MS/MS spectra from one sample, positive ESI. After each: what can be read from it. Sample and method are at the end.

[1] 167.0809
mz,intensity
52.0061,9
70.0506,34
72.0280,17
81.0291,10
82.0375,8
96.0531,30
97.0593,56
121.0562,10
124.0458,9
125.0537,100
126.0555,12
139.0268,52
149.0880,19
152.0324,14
Ion formula probably C8H11N2O2+. A better scan would help confirm this. Much of the strong signal is not assigned to this ion. Retention time: 35 s.

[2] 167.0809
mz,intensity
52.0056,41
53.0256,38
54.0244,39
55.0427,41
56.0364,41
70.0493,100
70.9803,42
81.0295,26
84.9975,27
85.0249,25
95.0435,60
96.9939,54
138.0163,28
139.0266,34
Ion formula probably C8H11N2O2+. A better scan would help confirm this. Much of the strong signal is not assigned to this ion. Retention time: 35 s.

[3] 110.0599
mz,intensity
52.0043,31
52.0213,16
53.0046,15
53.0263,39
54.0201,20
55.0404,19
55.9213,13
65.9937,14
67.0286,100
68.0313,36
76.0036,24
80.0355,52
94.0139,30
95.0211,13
Ion formula probably C6H8NO+. Much of the strong signal is not assigned to this ion. Retention time: 36 s.

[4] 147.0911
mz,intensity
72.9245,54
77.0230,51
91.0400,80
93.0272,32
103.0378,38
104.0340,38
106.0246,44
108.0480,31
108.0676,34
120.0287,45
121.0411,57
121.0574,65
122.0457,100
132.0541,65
Ion formula probably C9H11N2+. Retention time: 37 s.

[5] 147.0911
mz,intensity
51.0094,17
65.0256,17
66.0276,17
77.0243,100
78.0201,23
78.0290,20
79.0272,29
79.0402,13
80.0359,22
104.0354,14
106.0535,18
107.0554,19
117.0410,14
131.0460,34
Ion formula probably C9H11N2+. A better scan would help confirm this. Retention time: 37 s.

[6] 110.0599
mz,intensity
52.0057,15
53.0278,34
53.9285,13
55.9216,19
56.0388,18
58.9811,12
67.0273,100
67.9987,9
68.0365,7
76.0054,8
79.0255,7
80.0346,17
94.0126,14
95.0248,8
Composition C6H8NO+; not identified further. A better scan would help confirm this. Much of the strong signal is not assigned to this ion. Retention time: 38 s.

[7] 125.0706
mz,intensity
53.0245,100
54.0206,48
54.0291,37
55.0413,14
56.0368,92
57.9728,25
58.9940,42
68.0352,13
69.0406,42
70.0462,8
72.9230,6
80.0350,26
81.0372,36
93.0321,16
C6H9N2O+; most likely C6H8N2O as [M+H]+. No structure assigned. A better scan would help confirm this. Retention time: 39 s.
Chance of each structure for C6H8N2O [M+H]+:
- 2-methoxy-3-methylpyrazine, COc1nccnc1C (15%)
- 3-oxa-6,7-diazatricyclo[3.2.2.02,4]non-6-ene, C1CC2N=NC1C1OC21 (3%)
- none of these (82%)

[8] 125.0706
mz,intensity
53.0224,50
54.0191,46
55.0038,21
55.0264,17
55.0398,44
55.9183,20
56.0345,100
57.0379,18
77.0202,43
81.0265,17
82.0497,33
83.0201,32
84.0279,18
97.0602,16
Composition C6H9N2O+; not identified further. A better scan would help confirm this. Much of the strong signal is not assigned to this ion. Retention time: 40 s.

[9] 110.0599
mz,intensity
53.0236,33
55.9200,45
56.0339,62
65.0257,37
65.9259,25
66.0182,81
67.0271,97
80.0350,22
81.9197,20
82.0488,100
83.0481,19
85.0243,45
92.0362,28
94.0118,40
Ion formula probably C6H8NO+. Much of the strong signal is not assigned to this ion. Retention time: 40 s.

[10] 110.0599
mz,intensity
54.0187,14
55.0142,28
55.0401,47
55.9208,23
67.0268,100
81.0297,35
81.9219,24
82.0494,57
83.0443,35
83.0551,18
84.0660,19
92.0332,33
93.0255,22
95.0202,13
Composition C6H8NO+; not identified further. A better scan would help confirm this. Much of the strong signal is not assigned to this ion. Retention time: 42 s.

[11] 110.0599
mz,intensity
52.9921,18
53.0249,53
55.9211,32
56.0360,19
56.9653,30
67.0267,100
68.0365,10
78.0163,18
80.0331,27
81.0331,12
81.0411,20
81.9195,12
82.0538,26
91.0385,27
Composition C6H8NO+; not identified further. A better scan would help confirm this. Much of the strong signal is not assigned to this ion. Retention time: 42 s.

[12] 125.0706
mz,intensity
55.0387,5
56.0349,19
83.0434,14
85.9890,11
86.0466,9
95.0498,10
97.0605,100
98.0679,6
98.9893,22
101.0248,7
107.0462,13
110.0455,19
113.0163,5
Composition C6H9N2O+; not identified further. A better scan would help confirm this. Retention time: 43 s.

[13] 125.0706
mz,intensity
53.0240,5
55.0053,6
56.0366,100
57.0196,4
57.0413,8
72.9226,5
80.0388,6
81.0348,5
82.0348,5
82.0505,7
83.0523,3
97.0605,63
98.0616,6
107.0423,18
C6H9N2O+; most likely C6H8N2O as [M+H]+. No structure assigned. Retention time: 43 s.
Chance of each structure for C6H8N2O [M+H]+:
- 2-methoxy-3-methylpyrazine, COc1nccnc1C (18%)
- 3-oxa-6,7-diazatricyclo[3.2.2.02,4]non-6-ene, C1CC2N=NC1C1OC21 (4%)
- none of these (78%)
Peak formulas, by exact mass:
- 81.0348 C5H5O+ (loss of CH4N2)

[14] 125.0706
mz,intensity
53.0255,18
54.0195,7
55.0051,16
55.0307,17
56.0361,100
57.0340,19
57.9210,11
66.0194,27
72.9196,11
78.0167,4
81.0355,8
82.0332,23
C6H9N2O+; most likely C6H8N2O as [M+H]+. No structure assigned. A better scan would help confirm this. Retention time: 43 s.
Chance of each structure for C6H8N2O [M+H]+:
- 2-methoxy-3-methylpyrazine, COc1nccnc1C (15%)
- 3-oxa-6,7-diazatricyclo[3.2.2.02,4]non-6-ene, C1CC2N=NC1C1OC21 (3%)
- none of these (82%)
Peak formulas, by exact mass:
- 57.0340 C3H5O+ (loss of C3H4N2)

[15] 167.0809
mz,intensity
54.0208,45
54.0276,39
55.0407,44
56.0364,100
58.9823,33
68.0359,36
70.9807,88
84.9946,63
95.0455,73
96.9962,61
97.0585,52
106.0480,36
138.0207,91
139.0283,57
Ion formula probably C8H11N2O2+. Much of the strong signal is not assigned to this ion. Retention time: 44 s.

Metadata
Organism or sample type: Antarctic bacteria
Acquired on: Agilent QTOF
Sample metadata: treatment: sodium nitroprusside (SNP)
Title: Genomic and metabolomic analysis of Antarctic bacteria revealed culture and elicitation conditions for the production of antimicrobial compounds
